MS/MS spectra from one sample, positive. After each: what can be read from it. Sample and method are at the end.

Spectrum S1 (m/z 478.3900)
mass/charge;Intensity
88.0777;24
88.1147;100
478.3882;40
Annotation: Composition C29H52NO4+; not identified further. This scan alone may not settle the call. Some main peaks are unassigned, so the spectrum may be mixed. Retention 7.9 min.

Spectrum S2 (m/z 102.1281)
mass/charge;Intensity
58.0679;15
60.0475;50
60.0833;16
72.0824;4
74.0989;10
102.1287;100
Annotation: Ion formula probably C6H16N+. Retention 8.0 min.

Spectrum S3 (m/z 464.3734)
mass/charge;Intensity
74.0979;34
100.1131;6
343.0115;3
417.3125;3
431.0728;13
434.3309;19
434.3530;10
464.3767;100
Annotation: Ion formula probably C28H50NO4+. This scan alone may not settle the call. Retention 8.5 min.

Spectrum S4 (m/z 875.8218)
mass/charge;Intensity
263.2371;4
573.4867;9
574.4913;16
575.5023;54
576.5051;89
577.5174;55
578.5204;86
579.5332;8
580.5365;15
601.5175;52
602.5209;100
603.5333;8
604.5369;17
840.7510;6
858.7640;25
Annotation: Ion formula probably C55H107N2O5+. This ion alone may not settle the call. Retention 10.4 min.

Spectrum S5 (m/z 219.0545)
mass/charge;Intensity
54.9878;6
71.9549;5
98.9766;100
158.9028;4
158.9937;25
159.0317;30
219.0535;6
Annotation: Reads as metal adduct ion. (p = 0.60). Retention 17.9 min.

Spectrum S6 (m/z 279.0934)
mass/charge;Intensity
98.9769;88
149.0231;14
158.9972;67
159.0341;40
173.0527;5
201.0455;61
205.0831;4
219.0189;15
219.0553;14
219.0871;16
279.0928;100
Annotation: Composition C18H16OP+; not identified further. Some main peaks are unassigned, so the spectrum may be mixed. Retention 18.0 min.

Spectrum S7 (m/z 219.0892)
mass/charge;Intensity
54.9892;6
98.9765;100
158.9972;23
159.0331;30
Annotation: Reads as metal adduct ion. (p = 0.71). Retention 18.1 min.

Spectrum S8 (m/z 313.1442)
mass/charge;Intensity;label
65.0444;4;
91.0553;82;C7H7+
149.0236;100;C8H5O3+
205.0854;30;C12H13O3+
228.9011;8;
239.0622;5;
313.1467;43;C19H21O4+ (precursor)
Annotation: Likely Benzyl butyl phthalate, CCCCOC(=O)c1ccccc1C(=O)OCc1ccccc1 or a close isomer (C19H20O4, [M+H]+). (p = 0.81). Retention 18.2 min.
Structure candidates for C19H20O4 [M+H]+, most likely first: Benzyl butyl phthalate, CCCCOC(=O)c1ccccc1C(=O)OCc1ccccc1 0.45; other 0.55

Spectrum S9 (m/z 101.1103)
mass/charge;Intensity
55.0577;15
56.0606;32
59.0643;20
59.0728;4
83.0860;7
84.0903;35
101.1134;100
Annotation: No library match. Formula: undetermined. Mass differences fit C3H6 to 59.0643. Retention 18.2 min.

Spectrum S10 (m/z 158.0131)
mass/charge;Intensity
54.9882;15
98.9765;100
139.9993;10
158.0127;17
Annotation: Reads as inorganic or metal-containing ion. (p = 0.80). Retention 18.3 min.

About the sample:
Species: Homo sapiens
Sample: clinical group: healthy control; method: reversed-phase LC-MS, positive mode, QTOF; treatment: rest; material: plasma
Data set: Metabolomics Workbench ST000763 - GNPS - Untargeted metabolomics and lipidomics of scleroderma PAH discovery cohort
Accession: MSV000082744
